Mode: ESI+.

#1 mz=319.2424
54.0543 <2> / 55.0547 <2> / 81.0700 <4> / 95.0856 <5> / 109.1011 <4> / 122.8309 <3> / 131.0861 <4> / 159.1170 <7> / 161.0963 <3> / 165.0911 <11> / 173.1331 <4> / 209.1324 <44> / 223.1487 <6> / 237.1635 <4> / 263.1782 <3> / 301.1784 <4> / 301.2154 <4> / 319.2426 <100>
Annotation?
Best ion formula, uncertain: C24H31+. This ion alone may not settle the call. (p = 0.86). tR 298 s.
Peak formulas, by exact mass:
  m/z 319.2426 precursor
  m/z 237.1635 C18H21+ (C6H10 lost)
  m/z 223.1487 C17H19+ (C7H12 lost)
  m/z 209.1324 C16H17+
  m/z 173.1331 C13H17+
  m/z 159.1170 C12H15+
  m/z 131.0861 C10H11+
  m/z 109.1011 C8H13+
  m/z 95.0856 C7H11+
  m/z 81.0700 C6H9+
  m/z 55.0547 C4H7+

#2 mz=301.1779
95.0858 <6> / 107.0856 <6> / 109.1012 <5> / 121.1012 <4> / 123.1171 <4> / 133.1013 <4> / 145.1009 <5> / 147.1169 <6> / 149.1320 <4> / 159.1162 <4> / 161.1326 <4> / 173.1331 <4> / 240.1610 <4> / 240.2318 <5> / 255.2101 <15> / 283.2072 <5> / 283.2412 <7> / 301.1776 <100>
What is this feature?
Best ion formula, uncertain: C17H26NaO3+. This ion alone may not settle the call. (p = 0.86). tR 313 s.
Peak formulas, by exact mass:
  m/z 301.1776 precursor
  m/z 173.1331 C13H17+
  m/z 161.1326 C12H17+
  m/z 159.1162 C12H15+
  m/z 149.1320 C11H17+
  m/z 147.1169 C11H15+
  m/z 145.1009 C11H13+
  m/z 133.1013 C10H13+
  m/z 123.1171 C9H15+
  m/z 121.1012 C9H13+
  m/z 109.1012 C8H13+
  m/z 107.0856 C8H11+
  m/z 95.0858 C7H11+

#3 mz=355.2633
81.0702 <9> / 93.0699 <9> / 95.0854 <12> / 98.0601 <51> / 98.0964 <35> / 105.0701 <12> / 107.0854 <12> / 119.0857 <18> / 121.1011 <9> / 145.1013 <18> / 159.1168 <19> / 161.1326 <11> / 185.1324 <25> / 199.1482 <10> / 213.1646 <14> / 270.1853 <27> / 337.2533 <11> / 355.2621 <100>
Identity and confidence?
C24H35O2+; most likely C24H38O4 as [M+H-2H2O]+. No structure assigned. Class: Steroids and steroid derivatives. (p = 0.71). tR 304 s.
Ranked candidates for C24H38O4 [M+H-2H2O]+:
  10% Apocholic acid, CC(CCC(=O)O)C1CCC2=C3CCC4CC(O)CCC4(C)C3CC(O)C21C
  7% 7alpha,12alpha-Dihydroxy-5beta-chol-3-en-24-oic Acid, CC(CCC(=O)O)C1CCC2C3C(O)CC4C=CCCC4(C)C3CC(O)C12C
  5% 7alpha-hydroxy-3-oxo-5beta-cholan-24-oate, CC(CCC(=O)O)C1CCC2C3C(O)CC4CC(=O)CCC4(C)C3CCC12C
  78% something else
Peak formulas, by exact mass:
  m/z 355.2621 precursor
  m/z 337.2533 C24H33O+ (H2O lost)
  m/z 213.1646 C16H21+
  m/z 199.1482 C15H19+
  m/z 185.1324 C14H17+
  m/z 161.1326 C12H17+
  m/z 159.1168 C12H15+
  m/z 145.1013 C11H13+
  m/z 121.1011 C9H13+
  m/z 119.0857 C9H11+
  m/z 107.0854 C8H11+
  m/z 105.0701 C8H9+
  m/z 95.0854 C7H11+
  m/z 93.0699 C7H9+
  m/z 81.0702 C6H9+

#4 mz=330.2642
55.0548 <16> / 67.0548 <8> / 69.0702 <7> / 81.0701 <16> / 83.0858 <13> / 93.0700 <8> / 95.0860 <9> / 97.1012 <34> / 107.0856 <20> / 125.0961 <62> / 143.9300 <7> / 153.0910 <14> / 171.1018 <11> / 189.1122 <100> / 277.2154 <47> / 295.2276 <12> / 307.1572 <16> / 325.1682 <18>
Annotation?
C18H36NO4+; most likely C18H32O4 as [M+NH4]+. No structure assigned. (p = 0.72). tR 324 s.
Ranked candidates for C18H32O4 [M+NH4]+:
  49% 9-[(Z)-non-2-enoxy]-9-oxononanoic acid, CCCCCCC=CCOC(=O)CCCCCCCC(=O)O
  51% something else
Peak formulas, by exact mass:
  m/z 295.2276 C18H31O3+ (H2O + NH3 lost)
  m/z 189.1122 C9H17O4+
  m/z 171.1018 C9H15O3+
  m/z 153.0910 C9H13O2+
  m/z 125.0961 C8H13O+
  m/z 107.0856 C8H11+
  m/z 97.1012 C7H13+
  m/z 95.0860 C7H11+
  m/z 93.0700 C7H9+
  m/z 83.0858 C6H11+
  m/z 81.0701 C6H9+
  m/z 69.0702 C5H9+
  m/z 67.0548 C5H7+
  m/z 55.0548 C4H7+

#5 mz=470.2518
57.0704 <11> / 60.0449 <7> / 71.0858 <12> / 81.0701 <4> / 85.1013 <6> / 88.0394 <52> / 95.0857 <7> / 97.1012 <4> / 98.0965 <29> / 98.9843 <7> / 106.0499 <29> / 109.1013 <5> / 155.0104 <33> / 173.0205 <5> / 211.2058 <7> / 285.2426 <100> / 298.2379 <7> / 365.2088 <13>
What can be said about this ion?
A weak lead: LPS 14:0, C20H40NO9P, [M+H]+. (p = 0.59). tR 330 s.
Peak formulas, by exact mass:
  m/z 365.2088 C17H34O6P+
  m/z 298.2379 C17H32NO3+
  m/z 285.2426 C17H33O3+
  m/z 211.2058 C14H27O+
  m/z 173.0205 C3H10O6P+
  m/z 155.0104 C3H8O5P+
  m/z 109.1013 C8H13+
  m/z 106.0499 C3H8NO3+
  m/z 98.9843 H4O4P+
  m/z 98.0965 C6H12N+
  m/z 97.1012 C7H13+
  m/z 95.0857 C7H11+
  m/z 88.0394 C3H6NO2+
  m/z 85.1013 C6H13+
  m/z 81.0701 C6H9+
  m/z 71.0858 C5H11+
  m/z 60.0449 C2H6NO+
  m/z 57.0704 C4H9+

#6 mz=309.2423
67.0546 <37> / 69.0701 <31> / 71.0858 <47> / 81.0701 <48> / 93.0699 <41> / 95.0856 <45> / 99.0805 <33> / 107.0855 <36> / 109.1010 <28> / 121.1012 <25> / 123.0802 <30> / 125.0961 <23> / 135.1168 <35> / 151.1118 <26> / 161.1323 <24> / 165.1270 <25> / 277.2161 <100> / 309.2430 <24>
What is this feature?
A weak lead: FA 18:3;O methyl ester, C19H32O3, [M+H]+. (p = 0.62). tR 306 s.
Peak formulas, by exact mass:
  m/z 309.2430 precursor
  m/z 277.2161 C18H29O2+ (CH4O lost)
  m/z 165.1270 C11H17O+
  m/z 161.1323 C12H17+
  m/z 151.1118 C10H15O+
  m/z 135.1168 C10H15+
  m/z 125.0961 C8H13O+
  m/z 123.0802 C8H11O+
  m/z 121.1012 C9H13+
  m/z 109.1010 C8H13+
  m/z 107.0855 C8H11+
  m/z 99.0805 C6H11O+
  m/z 95.0856 C7H11+
  m/z 93.0699 C7H9+
  m/z 81.0701 C6H9+
  m/z 71.0858 C5H11+
  m/z 69.0701 C5H9+
  m/z 67.0546 C5H7+

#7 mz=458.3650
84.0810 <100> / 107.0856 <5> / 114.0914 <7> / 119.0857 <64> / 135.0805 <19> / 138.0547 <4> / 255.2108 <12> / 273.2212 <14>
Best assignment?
Best ion formula, uncertain: C29H48NO3+. (p = 0.54). tR 335 s.
Ranked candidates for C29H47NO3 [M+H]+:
  41% CC(=O)N1CC(C)CCC12OC1CC3C4CCC5CC(O)CCC5(C)C4CCC3(C)C1C2C
  3% CC(=O)OC1CCC2(C)C(CCC3C2CCC2(C)C3CC3OC4(CCC(C)CN4)C(C)C32)C1
  56% something else
Peak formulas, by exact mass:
  m/z 273.2212 C19H29O+
  m/z 255.2108 C19H27+
  m/z 138.0547 C7H8NO2+
  m/z 135.0805 C9H11O+
  m/z 119.0857 C9H11+
  m/z 114.0914 C6H12NO+
  m/z 107.0856 C8H11+
  m/z 84.0810 C5H10N+

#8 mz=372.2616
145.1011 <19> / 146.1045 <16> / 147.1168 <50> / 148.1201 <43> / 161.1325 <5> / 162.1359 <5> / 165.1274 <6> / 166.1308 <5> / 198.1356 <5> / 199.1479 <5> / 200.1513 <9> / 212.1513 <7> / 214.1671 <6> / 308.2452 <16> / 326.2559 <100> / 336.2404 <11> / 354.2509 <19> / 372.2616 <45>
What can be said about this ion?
Composition C24H35O3+; not identified further. The selected precursor is its M+1 isotope peak. tR 331 s.

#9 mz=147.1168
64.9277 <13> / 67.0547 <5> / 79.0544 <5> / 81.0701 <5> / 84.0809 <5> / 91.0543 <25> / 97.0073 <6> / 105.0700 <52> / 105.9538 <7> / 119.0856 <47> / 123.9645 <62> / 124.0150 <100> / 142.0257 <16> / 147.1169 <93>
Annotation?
Best ion formula, uncertain: C11H15+. tR 325 s.

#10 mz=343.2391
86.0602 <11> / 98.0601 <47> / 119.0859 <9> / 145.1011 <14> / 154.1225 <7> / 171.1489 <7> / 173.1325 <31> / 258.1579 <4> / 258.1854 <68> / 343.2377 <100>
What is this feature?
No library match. Candidate ion formulas, none certain: C21H31N2O2+, score 0.44. Small ions: 173.1325 C13H17+, 171.1489 C9H19N2O+, 154.1225 C9H16NO+, 145.1011 C11H13+, 119.0859 C9H11+, 98.0601 C5H8NO+, 86.0602 C4H8NO+. tR 292 s.

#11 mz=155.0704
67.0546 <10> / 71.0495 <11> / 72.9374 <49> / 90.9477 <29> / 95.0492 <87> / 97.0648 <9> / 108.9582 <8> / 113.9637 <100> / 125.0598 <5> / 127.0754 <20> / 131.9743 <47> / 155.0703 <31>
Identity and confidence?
Composition C8H11O3+; not identified further. Much of the strong signal is not assigned to this ion. tR 300 s.

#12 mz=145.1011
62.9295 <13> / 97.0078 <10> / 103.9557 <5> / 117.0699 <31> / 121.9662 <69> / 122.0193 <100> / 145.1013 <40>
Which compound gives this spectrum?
Composition C11H13+; not identified further. This scan alone may not settle the call. Much of the strong signal is not assigned to this ion. tR 317 s.

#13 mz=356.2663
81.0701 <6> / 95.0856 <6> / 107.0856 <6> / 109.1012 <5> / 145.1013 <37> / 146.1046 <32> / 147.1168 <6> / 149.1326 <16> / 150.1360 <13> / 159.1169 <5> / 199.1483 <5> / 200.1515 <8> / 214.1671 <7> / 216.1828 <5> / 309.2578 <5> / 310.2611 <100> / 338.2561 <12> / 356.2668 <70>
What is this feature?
Composition C24H35O2+; not identified further. The selected precursor is its M+1 isotope peak. tR 325 s.

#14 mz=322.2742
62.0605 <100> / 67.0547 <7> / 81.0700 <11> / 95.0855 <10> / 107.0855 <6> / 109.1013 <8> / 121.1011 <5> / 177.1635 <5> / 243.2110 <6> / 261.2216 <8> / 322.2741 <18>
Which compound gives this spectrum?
A weak lead: NAE 18:3, C20H35NO2, [M+H]+. (p = 0.96). tR 317 s.
Peak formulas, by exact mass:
  m/z 322.2741 precursor
  m/z 261.2216 C18H29O+ (C2H7NO lost)
  m/z 243.2110 C18H27+ (C2H9NO2 lost)
  m/z 177.1635 C13H21+
  m/z 121.1011 C9H13+
  m/z 109.1013 C8H13+
  m/z 107.0855 C8H11+
  m/z 95.0855 C7H11+
  m/z 81.0700 C6H9+
  m/z 67.0547 C5H7+
  m/z 62.0605 C2H8NO+

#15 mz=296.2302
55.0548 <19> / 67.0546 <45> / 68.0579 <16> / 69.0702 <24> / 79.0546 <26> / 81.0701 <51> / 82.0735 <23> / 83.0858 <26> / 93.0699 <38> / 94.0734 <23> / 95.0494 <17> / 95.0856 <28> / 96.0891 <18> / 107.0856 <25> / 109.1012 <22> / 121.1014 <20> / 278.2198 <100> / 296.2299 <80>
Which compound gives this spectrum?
Composition C18H31O3+; not identified further. The selected precursor is its M+1 isotope peak. (p = 0.95). tR 337 s.

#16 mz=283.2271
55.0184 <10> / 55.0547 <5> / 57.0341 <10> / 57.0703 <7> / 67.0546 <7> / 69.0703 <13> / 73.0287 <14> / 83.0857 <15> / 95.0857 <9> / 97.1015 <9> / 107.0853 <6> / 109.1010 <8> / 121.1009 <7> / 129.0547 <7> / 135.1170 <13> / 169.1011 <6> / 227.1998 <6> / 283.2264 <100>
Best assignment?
A weak lead: MG 14:1, C17H32O4, [M+H-H2O]+. (p = 0.53). tR 332 s.
Peak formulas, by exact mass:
  m/z 283.2264 precursor
  m/z 227.1998 C14H27O2+ (C3H4O lost)
  m/z 135.1170 C10H15+
  m/z 129.0547 C6H9O3+
  m/z 121.1009 C9H13+
  m/z 109.1010 C8H13+
  m/z 107.0853 C8H11+
  m/z 97.1015 C7H13+
  m/z 95.0857 C7H11+
  m/z 83.0857 C6H11+
  m/z 73.0287 C3H5O2+
  m/z 69.0703 C5H9+
  m/z 67.0546 C5H7+
  m/z 57.0703 C4H9+
  m/z 57.0341 C3H5O+
  m/z 55.0547 C4H7+
  m/z 55.0184 C3H3O+

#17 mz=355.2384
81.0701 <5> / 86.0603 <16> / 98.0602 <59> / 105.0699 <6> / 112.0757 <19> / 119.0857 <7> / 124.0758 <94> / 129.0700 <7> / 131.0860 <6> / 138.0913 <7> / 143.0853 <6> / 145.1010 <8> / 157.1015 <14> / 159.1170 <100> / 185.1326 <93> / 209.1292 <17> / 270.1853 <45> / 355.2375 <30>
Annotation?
Best ion formula, uncertain: C22H31N2O2+. This scan alone may not settle the call. (p = 0.80). tR 293 s.
Peak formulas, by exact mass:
  m/z 355.2375 precursor
  m/z 270.1853 C18H24NO+ (C4H7NO lost)
  m/z 209.1292 C11H17N2O2+
  m/z 185.1326 C14H17+
  m/z 159.1170 C12H15+
  m/z 157.1015 C12H13+
  m/z 145.1010 C11H13+
  m/z 143.0853 C11H11+
  m/z 138.0913 C8H12NO+
  m/z 131.0860 C10H11+
  m/z 129.0700 C10H9+
  m/z 124.0758 C7H10NO+
  m/z 119.0857 C9H11+
  m/z 112.0757 C6H10NO+
  m/z 105.0699 C8H9+
  m/z 98.0602 C5H8NO+
  m/z 86.0603 C4H8NO+
  m/z 81.0701 C6H9+

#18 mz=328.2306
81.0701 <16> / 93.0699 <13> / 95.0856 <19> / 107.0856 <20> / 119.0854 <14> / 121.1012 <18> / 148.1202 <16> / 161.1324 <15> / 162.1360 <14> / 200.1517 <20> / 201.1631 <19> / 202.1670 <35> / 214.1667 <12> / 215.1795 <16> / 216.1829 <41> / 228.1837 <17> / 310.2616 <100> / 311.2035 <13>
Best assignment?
Composition C18H34NO2S+; not identified further. This scan alone may not settle the call. tR 326 s.

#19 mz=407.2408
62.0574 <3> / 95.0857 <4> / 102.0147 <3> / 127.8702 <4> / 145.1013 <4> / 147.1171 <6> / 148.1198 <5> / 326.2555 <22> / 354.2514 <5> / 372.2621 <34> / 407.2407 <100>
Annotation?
Composition C21H36NaO6+; not identified further. This scan alone may not settle the call. tR 332 s.

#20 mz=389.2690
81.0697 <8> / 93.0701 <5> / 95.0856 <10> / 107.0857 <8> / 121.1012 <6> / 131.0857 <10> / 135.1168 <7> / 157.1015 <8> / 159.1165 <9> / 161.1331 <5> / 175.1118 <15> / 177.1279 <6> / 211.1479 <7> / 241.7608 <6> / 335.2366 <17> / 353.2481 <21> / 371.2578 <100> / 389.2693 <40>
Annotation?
Composition C24H37O4+; not identified further. Class: Steroids and steroid derivatives. (p = 1.00). tR 295 s.
Ranked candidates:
  20% 3beta-Hydroxy-7-oxochol-5-en-24-oic Acid, CC(CCC(=O)O)C1CCC2C3C(=O)C=C4CC(O)CCC4(C)C3CCC12C as [M+H]+
  13% 3beta-Hydroxy-11-oxo-5beta-chol-8-en-24-oic Acid, CC(CCC(=O)O)C1CCC2C3=C(C(=O)CC21C)C1(C)CCC(O)CC1CC3 as [M+H]+
  9% 3,6-Diketocholanic acid, CC(CCC(=O)O)C1CCC2C3CC(=O)C4CC(=O)CCC4(C)C3CCC12C as [M+H]+
  5% CC(CCC(=O)O)C1CCC2C3C(=O)C(O)C4CC(O)CCC4(C)C3CCC12C as [M+H-H2O]+
  4% 3alpha-Hydroxy-15-oxo-5beta-chol-8-en-24-oic Acid, CC(CCC(=O)O)C1CC(=O)C2C3=C(CCC21C)C1(C)CCC(O)CC1CC3 as [M+H]+
  49% something else
Peak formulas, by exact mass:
  m/z 389.2693 precursor
  m/z 371.2578 C24H35O3+ (H2O lost)
  m/z 353.2481 C24H33O2+ (2 H2O lost)
  m/z 335.2366 C24H31O+ (3 H2O lost)
  m/z 211.1479 C16H19+
  m/z 177.1279 C12H17O+
  m/z 175.1118 C12H15O+
  m/z 161.1331 C12H17+
  m/z 159.1165 C12H15+
  m/z 157.1015 C12H13+
  m/z 135.1168 C10H15+
  m/z 131.0857 C10H11+
  m/z 121.1012 C9H13+
  m/z 107.0857 C8H11+
  m/z 95.0856 C7H11+
  m/z 93.0701 C7H9+
  m/z 81.0697 C6H9+

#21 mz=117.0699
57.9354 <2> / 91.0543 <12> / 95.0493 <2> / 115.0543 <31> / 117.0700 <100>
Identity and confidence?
Composition C9H9+; not identified further. tR 334 s.

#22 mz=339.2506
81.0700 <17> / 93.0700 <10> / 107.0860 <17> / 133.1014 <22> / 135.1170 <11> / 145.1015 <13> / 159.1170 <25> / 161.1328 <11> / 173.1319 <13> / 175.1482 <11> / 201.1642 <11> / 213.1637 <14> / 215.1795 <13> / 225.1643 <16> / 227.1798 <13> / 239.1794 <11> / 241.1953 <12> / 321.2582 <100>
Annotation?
Best ion formula, uncertain: C18H36NaO4+. The call may need more than this one scan. (p = 0.50). tR 308 s.
Ranked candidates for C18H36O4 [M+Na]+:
  10% 9,10-Dihydroxystearic acid, CCCCCCCCC(O)C(O)CCCCCCCC(=O)O
  90% something else
Peak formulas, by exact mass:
  m/z 215.1795 C16H23+
  m/z 201.1642 C15H21+
  m/z 175.1482 C13H19+
  m/z 173.1319 C13H17+
  m/z 161.1328 C12H17+
  m/z 159.1170 C12H15+
  m/z 145.1015 C11H13+
  m/z 135.1170 C10H15+
  m/z 133.1014 C10H13+
  m/z 107.0860 C8H11+
  m/z 93.0700 C7H9+
  m/z 81.0700 C6H9+

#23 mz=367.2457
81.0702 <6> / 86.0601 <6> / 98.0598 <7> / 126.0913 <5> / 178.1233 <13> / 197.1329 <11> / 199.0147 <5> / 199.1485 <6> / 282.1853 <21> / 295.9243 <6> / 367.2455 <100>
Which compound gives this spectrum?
Composition C19H36NaO5+; not identified further. This ion alone may not settle the call. tR 294 s.

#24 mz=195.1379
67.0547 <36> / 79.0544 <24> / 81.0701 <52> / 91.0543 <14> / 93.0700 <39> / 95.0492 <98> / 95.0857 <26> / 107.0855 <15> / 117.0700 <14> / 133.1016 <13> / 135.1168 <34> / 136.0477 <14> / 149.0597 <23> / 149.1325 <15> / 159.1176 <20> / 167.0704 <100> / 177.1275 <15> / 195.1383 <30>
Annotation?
Composition C12H19O2+; not identified further. (p = 1.00). tR 333 s.
Peak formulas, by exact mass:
  m/z 195.1383 precursor
  m/z 177.1275 C12H17O+ (H2O lost)
  m/z 159.1176 C12H15+ (2 H2O lost)
  m/z 149.1325 C11H17+ (CH2O2 lost)
  m/z 135.1168 C10H15+ (C2H4O2 lost)
  m/z 133.1016 C10H13+ (C2H6O2 lost)
  m/z 117.0700 C9H9+ (C3H10O2 lost)
  m/z 107.0855 C8H11+ (C4H8O2 lost)
  m/z 95.0857 C7H11+
  m/z 95.0492 C6H7O+
  m/z 93.0700 C7H9+
  m/z 91.0543 C7H7+
  m/z 81.0701 C6H9+
  m/z 79.0544 C6H7+
  m/z 67.0547 C5H7+

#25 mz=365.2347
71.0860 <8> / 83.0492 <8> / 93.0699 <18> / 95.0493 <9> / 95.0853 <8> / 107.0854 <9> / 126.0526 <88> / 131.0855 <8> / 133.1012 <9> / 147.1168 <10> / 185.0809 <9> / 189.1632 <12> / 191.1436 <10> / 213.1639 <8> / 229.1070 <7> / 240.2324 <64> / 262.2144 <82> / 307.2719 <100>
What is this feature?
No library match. No formula scored well. Small ions: 147.1168 C11H15+, 133.1012 C10H13+, 131.0855 C10H11+, 107.0854 C8H11+, 95.0853 C7H11+, 95.0493 C6H7O+, 93.0699 C7H9+, 83.0492 C5H7O+, 71.0860 C5H11+. tR 296 s.

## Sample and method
Source given for the study: environmental samples
Instrument: Q Exactive
Method: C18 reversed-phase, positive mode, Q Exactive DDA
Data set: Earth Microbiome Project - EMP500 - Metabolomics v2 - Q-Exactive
